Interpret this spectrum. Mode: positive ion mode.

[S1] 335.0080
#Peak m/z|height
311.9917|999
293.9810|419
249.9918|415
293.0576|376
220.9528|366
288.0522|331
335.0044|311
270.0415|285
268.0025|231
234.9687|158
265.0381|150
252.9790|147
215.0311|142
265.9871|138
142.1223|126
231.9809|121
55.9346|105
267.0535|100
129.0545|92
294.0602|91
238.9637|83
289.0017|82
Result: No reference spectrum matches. Formula: undetermined. Fragments with one fitting formula: 129.0545 C6H9O3+. tR 2.8 min.

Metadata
Species: Alternaria
Mass spectrometer: Q Exactive
Study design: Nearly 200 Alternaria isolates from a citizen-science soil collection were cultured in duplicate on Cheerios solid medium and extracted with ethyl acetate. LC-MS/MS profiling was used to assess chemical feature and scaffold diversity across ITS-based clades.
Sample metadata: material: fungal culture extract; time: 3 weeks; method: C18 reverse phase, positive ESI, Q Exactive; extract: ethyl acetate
Title: Chemical and Genetic Fungal Diversity
